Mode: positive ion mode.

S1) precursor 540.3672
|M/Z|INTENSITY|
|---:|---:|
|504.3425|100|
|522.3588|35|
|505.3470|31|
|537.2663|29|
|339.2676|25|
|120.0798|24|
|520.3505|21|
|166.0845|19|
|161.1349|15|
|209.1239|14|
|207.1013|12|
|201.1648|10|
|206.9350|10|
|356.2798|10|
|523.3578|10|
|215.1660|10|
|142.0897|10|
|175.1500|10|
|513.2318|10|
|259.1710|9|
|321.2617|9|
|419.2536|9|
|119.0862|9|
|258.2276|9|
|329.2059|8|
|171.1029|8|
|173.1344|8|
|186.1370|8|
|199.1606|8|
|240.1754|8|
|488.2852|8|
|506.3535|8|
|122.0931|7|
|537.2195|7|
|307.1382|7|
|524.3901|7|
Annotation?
Losses from the precursor: H2O to 522.3588. Composition C33H50NO5+; not identified further. Retention 338 s.

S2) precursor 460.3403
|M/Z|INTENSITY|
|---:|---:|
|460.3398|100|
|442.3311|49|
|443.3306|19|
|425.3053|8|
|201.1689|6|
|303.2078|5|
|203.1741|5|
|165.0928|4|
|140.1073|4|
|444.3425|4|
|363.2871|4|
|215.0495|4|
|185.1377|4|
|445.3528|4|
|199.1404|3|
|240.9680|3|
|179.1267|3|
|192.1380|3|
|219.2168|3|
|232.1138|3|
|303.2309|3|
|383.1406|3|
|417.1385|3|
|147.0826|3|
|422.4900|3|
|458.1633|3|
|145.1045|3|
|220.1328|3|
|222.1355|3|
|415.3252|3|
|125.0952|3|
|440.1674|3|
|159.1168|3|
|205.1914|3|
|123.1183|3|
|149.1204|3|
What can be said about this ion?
Losses from the precursor: H2O to 442.3311, H2O + NH3 to 425.3053. C28H46NO4+; most likely C28H45NO4 as [M+H]+. No structure assigned. A better scan would help confirm this. Confidence 0.76. Retention 333 s.

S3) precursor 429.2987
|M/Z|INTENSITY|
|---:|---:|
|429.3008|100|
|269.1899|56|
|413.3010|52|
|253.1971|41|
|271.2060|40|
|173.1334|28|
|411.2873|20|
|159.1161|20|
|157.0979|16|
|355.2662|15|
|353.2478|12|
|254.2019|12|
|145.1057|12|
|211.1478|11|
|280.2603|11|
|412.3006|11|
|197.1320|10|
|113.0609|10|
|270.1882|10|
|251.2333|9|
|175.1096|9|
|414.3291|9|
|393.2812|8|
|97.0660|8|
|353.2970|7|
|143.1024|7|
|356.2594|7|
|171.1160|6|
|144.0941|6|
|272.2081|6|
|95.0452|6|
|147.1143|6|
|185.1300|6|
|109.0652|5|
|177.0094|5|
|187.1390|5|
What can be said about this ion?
Losses from the precursor: H2O to 411.2873. Composition C27H41O4+; not identified further. A better scan would help confirm this. Retention 359 s.

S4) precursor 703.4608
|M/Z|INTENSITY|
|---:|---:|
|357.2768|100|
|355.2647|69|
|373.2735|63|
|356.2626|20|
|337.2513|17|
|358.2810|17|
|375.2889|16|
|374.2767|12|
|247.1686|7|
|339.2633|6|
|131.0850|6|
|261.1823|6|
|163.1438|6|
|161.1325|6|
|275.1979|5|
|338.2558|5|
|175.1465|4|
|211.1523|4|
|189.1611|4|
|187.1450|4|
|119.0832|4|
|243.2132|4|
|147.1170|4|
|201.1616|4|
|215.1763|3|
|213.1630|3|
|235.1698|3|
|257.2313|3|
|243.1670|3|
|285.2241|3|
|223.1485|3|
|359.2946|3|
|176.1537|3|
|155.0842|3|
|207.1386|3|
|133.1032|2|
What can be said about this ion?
By mass alone: 163.1438 C7H19N2O2+, 161.1325 C12H17+, 131.0850 C10H11+. No formula scored well. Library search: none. Retention 326 s.

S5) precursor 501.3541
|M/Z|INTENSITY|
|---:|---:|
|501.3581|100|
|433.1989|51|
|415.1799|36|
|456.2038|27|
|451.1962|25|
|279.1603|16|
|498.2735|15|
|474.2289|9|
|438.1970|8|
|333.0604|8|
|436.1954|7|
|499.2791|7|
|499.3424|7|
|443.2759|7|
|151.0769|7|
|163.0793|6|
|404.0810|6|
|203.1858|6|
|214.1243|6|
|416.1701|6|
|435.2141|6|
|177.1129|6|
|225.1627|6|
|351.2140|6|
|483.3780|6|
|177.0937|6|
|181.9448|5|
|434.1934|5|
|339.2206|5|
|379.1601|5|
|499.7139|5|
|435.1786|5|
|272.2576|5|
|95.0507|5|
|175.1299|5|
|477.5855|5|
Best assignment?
Composition C29H50NaO5+; not identified further. This ion alone may not settle the call. Much of the strong signal is not assigned to this ion. Retention 362 s.

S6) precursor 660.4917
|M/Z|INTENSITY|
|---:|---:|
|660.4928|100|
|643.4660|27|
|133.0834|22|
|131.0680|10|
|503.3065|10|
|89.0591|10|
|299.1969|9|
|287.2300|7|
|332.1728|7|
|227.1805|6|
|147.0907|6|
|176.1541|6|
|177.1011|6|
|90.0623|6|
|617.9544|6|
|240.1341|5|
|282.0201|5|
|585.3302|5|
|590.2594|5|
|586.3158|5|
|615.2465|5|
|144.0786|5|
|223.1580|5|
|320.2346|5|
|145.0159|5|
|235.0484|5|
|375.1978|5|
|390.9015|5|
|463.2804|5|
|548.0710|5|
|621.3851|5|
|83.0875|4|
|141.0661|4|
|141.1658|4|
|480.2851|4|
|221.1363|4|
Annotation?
Losses from the precursor: NH3 to 643.4660. Best ion formula, uncertain: C32H70NO12+. A better scan would help confirm this. Retention 351 s.

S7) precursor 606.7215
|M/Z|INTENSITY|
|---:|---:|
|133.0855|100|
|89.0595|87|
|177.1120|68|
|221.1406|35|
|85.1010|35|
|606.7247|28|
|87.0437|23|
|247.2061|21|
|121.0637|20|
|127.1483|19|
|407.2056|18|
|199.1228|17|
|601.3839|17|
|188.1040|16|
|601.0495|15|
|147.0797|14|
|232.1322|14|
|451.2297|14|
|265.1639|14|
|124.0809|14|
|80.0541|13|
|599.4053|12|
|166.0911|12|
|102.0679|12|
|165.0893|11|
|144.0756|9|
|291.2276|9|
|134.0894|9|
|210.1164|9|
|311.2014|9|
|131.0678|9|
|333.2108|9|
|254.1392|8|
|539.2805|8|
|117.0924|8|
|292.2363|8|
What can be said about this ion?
By mass alone: 127.1483 C9H19+, 89.0595 C4H9O2+, 87.0437 C4H7O2+, 85.1010 C6H13+. No formula scored well. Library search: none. Retention 369 s.

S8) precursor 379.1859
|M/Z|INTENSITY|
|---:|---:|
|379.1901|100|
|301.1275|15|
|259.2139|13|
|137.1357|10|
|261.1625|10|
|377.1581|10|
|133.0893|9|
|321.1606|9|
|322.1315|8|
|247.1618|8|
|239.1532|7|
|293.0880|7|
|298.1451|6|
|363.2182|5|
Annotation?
Best ion formula, uncertain: C22H28NaO4+. A better scan would help confirm this. Retention 340 s.

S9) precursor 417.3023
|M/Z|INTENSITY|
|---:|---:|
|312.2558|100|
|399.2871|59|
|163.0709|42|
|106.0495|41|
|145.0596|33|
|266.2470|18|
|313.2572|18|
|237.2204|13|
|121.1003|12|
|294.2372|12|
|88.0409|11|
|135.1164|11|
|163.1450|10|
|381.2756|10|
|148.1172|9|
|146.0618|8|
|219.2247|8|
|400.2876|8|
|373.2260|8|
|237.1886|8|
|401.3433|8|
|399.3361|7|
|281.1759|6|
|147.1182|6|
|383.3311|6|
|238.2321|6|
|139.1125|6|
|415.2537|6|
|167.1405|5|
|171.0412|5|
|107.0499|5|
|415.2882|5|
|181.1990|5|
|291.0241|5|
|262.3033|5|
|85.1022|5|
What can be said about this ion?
By mass alone: 139.1125 C9H15O+, 135.1164 C10H15+, 107.0499 C7H7O+, 106.0495 C3H8NO3+. No formula scored well. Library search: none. Retention 338 s.

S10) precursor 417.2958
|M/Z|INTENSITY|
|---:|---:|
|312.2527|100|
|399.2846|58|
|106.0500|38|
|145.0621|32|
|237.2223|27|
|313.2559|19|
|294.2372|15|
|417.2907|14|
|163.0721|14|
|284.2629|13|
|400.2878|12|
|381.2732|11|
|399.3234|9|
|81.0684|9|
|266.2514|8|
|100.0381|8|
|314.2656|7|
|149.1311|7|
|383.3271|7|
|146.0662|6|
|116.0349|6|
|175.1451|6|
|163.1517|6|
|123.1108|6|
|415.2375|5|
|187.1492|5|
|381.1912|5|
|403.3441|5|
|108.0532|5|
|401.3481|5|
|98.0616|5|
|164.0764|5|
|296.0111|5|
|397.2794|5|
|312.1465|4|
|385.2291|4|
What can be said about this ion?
Losses from the precursor: H2O to 399.2846. Best ion formula, uncertain: C21H41N2O6+. A better scan would help confirm this. Confidence 0.82. Retention 337 s.

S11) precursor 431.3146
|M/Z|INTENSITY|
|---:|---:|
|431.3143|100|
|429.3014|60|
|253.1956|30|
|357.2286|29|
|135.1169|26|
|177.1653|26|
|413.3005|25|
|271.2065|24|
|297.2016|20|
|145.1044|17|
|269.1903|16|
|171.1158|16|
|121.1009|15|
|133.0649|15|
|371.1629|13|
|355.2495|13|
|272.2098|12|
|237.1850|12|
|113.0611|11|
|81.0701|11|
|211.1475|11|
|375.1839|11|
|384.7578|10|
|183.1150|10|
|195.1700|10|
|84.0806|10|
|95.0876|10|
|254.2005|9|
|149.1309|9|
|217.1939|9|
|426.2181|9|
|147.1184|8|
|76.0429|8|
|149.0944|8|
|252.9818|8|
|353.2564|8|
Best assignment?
By mass alone: 135.1169 C10H15+, 121.1009 C9H13+, 84.0806 C5H10N+, 81.0701 C6H9+. No formula scored well. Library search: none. Retention 342 s.

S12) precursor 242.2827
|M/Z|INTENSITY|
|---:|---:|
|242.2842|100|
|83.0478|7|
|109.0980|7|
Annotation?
Best ion formula, uncertain: C16H36N+. A better scan would help confirm this. Retention 330 s.

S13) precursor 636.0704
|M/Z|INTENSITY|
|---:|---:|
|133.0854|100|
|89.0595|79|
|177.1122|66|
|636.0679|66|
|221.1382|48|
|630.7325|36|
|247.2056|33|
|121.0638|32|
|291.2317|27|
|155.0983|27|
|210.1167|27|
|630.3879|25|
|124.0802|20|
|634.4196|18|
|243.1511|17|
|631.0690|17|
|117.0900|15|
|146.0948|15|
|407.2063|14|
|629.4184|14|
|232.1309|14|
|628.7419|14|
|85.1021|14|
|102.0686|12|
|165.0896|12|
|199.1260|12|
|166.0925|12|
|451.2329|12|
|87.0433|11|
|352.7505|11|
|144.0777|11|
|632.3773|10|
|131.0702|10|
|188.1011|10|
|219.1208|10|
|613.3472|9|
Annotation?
By mass alone: 89.0595 C4H9O2+, 87.0433 C4H7O2+, 85.1021 C6H13+. No formula scored well. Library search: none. Retention 368 s.

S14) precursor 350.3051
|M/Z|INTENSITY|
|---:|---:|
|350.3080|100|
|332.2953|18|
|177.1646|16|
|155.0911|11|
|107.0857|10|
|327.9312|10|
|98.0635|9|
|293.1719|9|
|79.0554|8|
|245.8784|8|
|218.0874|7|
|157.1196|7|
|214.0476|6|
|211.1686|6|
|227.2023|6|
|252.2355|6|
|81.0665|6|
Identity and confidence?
Losses from the precursor: H2O to 332.2953. Composition C22H40NO2+; not identified further. Retention 359 s.

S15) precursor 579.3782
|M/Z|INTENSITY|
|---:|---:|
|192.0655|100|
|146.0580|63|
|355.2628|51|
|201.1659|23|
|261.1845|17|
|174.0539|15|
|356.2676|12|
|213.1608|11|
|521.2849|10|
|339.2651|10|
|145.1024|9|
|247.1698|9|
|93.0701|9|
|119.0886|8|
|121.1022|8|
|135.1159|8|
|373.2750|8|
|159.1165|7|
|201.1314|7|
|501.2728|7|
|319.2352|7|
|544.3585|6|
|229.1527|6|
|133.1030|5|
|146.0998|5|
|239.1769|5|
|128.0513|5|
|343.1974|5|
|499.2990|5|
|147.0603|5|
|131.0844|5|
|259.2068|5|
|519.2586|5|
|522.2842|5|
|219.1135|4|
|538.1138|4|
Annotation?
Best ion formula, uncertain: C35H51N2O5+. Confidence 0.61. Retention 330 s.

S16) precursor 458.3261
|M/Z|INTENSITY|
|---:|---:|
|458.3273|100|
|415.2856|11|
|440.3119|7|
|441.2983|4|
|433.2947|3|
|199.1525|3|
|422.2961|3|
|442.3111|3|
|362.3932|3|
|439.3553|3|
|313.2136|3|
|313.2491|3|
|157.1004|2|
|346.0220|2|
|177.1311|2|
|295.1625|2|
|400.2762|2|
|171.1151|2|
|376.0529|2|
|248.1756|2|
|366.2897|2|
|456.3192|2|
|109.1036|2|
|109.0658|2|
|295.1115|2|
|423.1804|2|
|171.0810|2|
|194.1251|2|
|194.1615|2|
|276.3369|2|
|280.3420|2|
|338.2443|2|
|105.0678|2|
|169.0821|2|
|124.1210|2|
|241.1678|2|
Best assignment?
Losses from the precursor: NH3 to 441.2983. Composition C28H44NO4+; not identified further. A better scan would help confirm this. Retention 325 s.

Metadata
Organism or sample type: Homo sapiens
Mass spectrometer: maXis impact HD
Study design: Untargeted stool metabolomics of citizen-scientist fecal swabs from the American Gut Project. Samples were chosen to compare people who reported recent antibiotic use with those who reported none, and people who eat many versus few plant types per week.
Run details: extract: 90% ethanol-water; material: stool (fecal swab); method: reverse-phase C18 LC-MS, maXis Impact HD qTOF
Dataset: American Gut Phase 1 - Metabolomics
Repository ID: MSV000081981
